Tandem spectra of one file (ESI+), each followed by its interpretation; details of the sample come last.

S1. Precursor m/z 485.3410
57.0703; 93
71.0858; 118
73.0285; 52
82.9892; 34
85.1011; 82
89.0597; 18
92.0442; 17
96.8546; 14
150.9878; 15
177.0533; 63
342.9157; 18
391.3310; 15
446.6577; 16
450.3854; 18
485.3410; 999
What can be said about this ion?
Ion C25H50NaO7+, likely [M+Na]+ of C25H50O7; structure open. Another ion of the same compound would help confirm this. (p = 0.88). Retention 1156 s.
Peak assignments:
485.3410 = C25H50NaO7+ precursor
85.1011 = C6H13+
73.0285 = C3H5O2+
71.0858 = C5H11+
57.0703 = C4H9+

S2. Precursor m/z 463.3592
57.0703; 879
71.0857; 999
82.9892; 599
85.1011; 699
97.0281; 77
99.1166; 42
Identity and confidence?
Tentative composition C25H51O7+. Another ion of the same compound would help confirm this. (p = 0.89). Retention 1156 s.
Peak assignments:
99.1166 = C7H15+
97.0281 = C5H5O2+
85.1011 = C6H13+
71.0857 = C5H11+
57.0703 = C4H9+

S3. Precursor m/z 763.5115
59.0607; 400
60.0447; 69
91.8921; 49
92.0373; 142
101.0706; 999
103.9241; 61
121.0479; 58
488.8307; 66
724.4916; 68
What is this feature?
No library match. Formula: undetermined. Low-mass fragments fit 101.0706 C4H9N2O+, 60.0447 C2H6NO+, 59.0607 C2H7N2+. Retention 1159 s.

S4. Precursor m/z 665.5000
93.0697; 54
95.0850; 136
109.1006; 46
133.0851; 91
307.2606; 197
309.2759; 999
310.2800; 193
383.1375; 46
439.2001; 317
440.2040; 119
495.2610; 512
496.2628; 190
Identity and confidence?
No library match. Formula: undetermined. Low-mass fragments fit 133.0851 C6H13O3+, 95.0850 C7H11+, 93.0697 C7H9+. Retention 1160 s.

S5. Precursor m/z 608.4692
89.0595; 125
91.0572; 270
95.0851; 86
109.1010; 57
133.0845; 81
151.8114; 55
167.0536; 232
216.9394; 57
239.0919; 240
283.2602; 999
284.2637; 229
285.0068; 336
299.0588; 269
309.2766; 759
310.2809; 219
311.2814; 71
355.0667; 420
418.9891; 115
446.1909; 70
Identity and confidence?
Tentative composition C32H66NO9+. Much of the strong signal is not assigned to this ion. Retention 1165 s.

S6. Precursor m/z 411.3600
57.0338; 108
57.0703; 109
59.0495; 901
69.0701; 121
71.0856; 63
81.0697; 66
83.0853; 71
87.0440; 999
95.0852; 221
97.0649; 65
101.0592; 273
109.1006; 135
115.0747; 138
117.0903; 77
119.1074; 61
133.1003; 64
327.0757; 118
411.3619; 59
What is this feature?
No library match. Formula: undetermined. Low-mass fragments fit 133.1003 C10H13+, 117.0903 C6H13O2+, 115.0747 C6H11O2+, 109.1006 C8H13+, 101.0592 C5H9O2+, 97.0649 C6H9O+, 95.0852 C7H11+, 87.0440 C4H7O2+, 83.0853 C6H11+, 81.0697 C6H9+, 71.0856 C5H11+, 69.0701 C5H9+, 59.0495 C3H7O+, 57.0703 C4H9+, 57.0338 C3H5O+. Retention 1171 s.

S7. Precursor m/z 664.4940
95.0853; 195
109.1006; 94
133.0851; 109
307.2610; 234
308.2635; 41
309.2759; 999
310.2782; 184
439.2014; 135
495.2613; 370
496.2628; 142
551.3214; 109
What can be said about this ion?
Ion C35H70NO10+, likely [M+NH4]+ of C35H66O10; structure open. (p = 0.86). Retention 1173 s.
Peak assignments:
309.2759 = C20H37O2+
307.2610 = C20H35O2+
109.1006 = C8H13+
95.0853 = C7H11+

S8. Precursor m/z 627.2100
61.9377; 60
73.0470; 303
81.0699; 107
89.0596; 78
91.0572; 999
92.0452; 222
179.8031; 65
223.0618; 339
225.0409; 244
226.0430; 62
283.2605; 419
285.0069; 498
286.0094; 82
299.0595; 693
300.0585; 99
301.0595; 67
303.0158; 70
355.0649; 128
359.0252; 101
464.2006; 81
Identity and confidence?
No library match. Formula: undetermined. Low-mass fragments fit 89.0596 C4H9O2+, 81.0699 C6H9+. Retention 1174 s.

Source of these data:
Organism: Theonella swinhoei
Mass spectrometer: Q Exactive
Study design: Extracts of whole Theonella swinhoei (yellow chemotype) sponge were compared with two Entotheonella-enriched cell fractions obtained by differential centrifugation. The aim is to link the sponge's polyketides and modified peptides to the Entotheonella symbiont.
Strain: yellow chemotype
Title: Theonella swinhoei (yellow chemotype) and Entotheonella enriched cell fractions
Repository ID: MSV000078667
